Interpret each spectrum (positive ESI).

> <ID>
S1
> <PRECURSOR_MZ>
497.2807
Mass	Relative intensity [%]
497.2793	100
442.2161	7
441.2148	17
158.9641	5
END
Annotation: Tentative composition C24H41N4O5S+. A better scan would help confirm this. RT 465 s.

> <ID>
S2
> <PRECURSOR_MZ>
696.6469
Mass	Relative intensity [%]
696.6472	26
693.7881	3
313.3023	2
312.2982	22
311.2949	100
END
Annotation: Tentative composition C43H86NO5+. RT 543 s.
Ranked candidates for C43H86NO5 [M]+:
  2-hydroxyethyl-methyl-bis(2-octadecanoyloxyethyl)azanium, CCCCCCCCCCCCCCCCCC(=O)OCC[N+](C)(CCO)CCOC(=O)CCCCCCCCCCCCCCCCC 0.48
  not listed 0.52
Annotated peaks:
  696.6472 = C43H86NO5+ precursor
  311.2949 = C20H39O2+

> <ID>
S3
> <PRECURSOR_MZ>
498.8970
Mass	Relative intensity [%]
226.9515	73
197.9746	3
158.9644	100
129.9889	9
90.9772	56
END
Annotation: Likely inorganic or metal-containing ion. RT 665 s.

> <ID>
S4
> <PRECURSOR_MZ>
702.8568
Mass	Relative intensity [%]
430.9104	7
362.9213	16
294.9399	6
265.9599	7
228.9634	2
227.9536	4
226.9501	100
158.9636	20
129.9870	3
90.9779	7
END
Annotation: Likely salt cluster ion: C7H14O21P2Na9+. RT 669 s.

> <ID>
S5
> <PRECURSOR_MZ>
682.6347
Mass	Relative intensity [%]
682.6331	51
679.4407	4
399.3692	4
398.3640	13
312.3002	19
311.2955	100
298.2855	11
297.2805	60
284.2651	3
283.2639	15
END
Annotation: Tentative composition C42H84NO5+. RT 507 s.
Ranked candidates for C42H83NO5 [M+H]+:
  CCCCCCCCCCCCCCCCCC(=O)OCCN(CCO)CCOC(=O)CCCCCCCCCCCCCCCCC 0.30
  not listed 0.70
Annotated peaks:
  682.6331 = C42H84NO5+ precursor
  398.3640 = C24H48NO3+
  311.2955 = C20H39O2+
  297.2805 = C19H37O2+
  283.2639 = C18H35O2+

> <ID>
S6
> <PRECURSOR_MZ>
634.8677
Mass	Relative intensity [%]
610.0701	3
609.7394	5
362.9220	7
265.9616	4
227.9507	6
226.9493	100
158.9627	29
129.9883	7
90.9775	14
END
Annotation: Likely inorganic or metal-containing ion. RT 624 s.

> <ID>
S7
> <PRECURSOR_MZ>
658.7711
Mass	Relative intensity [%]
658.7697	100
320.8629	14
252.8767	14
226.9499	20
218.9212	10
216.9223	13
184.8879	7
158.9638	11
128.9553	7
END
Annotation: Likely inorganic or metal-containing ion. RT 578 s.

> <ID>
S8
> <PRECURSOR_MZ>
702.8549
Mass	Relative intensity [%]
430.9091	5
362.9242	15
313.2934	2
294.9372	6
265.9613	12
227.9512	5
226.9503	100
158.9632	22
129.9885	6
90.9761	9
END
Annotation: Likely salt cluster ion: C7H14O21P2Na9+. RT 638 s.

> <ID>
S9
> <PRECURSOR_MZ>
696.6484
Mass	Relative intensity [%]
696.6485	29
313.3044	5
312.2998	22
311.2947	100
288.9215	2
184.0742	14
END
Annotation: Tentative composition C43H86NO5+. RT 459 s.
Ranked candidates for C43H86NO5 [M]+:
  2-hydroxyethyl-methyl-bis(2-octadecanoyloxyethyl)azanium, CCCCCCCCCCCCCCCCCC(=O)OCC[N+](C)(CCO)CCOC(=O)CCCCCCCCCCCCCCCCC 0.48
  not listed 0.52
Annotated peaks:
  696.6485 = C43H86NO5+ precursor
  311.2947 = C20H39O2+

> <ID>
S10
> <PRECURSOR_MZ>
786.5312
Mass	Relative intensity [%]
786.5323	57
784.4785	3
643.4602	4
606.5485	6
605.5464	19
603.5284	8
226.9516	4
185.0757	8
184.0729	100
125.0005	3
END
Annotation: Tentative composition C42H77NO10P+. Likely class: Glycerophospholipids. RT 573 s.

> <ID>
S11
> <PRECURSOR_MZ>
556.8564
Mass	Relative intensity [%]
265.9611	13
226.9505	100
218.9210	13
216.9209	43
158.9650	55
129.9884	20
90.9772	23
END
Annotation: Likely inorganic or metal-containing ion. RT 683 s.

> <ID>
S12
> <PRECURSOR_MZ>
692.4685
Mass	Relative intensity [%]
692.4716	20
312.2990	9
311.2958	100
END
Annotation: Tentative composition C39H67NO7P+. A better scan would help confirm this. RT 522 s.
Annotated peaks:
  692.4716 = C39H67NO7P+ precursor
  311.2958 = C20H39O2+

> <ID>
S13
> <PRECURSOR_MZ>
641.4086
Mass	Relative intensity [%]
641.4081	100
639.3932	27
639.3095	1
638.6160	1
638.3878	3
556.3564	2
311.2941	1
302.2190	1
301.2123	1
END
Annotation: Tentative composition C36H58NaO8+. A better scan would help confirm this. RT 501 s.

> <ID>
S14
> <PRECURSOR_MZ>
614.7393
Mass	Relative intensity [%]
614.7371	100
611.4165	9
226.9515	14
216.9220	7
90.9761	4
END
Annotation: Likely inorganic or metal-containing ion. A better scan would help confirm this. RT 588 s.

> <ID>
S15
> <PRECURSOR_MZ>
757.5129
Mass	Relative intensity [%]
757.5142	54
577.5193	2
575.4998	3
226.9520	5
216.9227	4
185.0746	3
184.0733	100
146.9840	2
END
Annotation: Tentatively the lipid PS O-34:5 (C40H70NO9P, [M+NH4]+). A better scan would help confirm this. RT 559 s.
Annotated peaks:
  757.5142 = C40H74N2O9P+ precursor
  184.0733 = C5H15NO4P+

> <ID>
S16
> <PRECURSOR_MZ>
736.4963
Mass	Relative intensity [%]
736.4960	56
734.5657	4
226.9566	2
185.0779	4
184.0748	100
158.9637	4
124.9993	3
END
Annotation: Tentative composition C41H71NO8P+. Likely class: Glycerophospholipids. A better scan would help confirm this. RT 516 s.
Annotated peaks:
  736.4960 = C41H71NO8P+ precursor
  184.0748 = C5H15NO4P+

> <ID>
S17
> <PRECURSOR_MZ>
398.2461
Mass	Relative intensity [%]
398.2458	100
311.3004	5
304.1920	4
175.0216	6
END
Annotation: The ion is C26H33NNaO+. This ion alone may not settle the call. RT 456 s.

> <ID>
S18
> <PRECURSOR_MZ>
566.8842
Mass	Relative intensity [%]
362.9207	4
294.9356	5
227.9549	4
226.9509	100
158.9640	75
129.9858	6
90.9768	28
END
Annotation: Likely inorganic or metal-containing ion. RT 667 s.

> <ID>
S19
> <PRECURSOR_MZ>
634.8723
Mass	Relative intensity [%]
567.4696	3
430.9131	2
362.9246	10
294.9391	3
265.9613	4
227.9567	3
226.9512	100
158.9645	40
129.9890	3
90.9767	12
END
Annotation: Likely inorganic or metal-containing ion. RT 684 s.

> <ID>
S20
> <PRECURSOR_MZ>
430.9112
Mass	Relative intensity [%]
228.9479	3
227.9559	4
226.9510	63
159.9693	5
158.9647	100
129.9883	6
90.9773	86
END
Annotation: Likely inorganic or metal-containing ion. RT 674 s.

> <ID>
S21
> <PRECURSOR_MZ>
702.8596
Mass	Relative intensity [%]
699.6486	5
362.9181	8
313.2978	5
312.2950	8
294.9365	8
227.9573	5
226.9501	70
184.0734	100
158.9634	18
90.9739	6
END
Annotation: Likely salt cluster ion: C7H14O21P2Na9+. A better scan would help confirm this. RT 574 s.

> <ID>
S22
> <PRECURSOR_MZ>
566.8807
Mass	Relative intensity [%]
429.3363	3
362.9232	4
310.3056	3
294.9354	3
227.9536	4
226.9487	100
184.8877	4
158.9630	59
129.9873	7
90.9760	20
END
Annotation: Likely inorganic or metal-containing ion. RT 604 s.

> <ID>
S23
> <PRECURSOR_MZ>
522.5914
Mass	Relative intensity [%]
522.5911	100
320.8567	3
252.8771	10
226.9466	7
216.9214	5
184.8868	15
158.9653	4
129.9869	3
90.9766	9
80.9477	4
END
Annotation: Likely inorganic or metal-containing ion. RT 610 s.

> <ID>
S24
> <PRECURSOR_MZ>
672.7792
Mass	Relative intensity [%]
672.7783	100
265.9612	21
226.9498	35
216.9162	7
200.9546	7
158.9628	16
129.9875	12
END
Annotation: Likely inorganic or metal-containing ion. RT 628 s.

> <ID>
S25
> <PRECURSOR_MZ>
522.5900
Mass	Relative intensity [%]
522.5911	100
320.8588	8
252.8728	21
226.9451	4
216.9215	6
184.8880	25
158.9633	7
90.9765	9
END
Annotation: Likely inorganic or metal-containing ion. RT 597 s.

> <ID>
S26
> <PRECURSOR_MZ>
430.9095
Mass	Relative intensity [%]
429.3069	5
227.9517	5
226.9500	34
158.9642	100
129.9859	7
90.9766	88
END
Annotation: Likely inorganic or metal-containing ion. RT 644 s.

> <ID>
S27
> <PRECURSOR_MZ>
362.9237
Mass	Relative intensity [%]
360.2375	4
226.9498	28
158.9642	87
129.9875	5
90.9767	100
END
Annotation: Likely inorganic or metal-containing ion. RT 656 s.

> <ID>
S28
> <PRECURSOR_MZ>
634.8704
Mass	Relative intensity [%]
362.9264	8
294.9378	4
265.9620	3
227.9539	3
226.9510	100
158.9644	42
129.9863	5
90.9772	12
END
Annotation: Likely inorganic or metal-containing ion. RT 655 s.

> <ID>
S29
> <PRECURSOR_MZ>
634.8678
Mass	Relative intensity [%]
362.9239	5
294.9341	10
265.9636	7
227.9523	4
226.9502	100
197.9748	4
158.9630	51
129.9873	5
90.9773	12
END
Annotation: Likely inorganic or metal-containing ion. RT 622 s.

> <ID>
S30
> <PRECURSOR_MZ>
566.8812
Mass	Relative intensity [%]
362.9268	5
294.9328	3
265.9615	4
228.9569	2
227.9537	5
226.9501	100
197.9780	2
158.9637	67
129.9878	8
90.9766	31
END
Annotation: Likely inorganic or metal-containing ion. RT 635 s.

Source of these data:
Species: Mus musculus
MS platform: impact
Preparation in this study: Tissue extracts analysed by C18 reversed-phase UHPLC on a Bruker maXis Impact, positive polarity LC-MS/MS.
Run details: material: cervix; method: C18 RP-UHPLC positive maXis Impact; treatment: Trichomonas colonization
MassIVE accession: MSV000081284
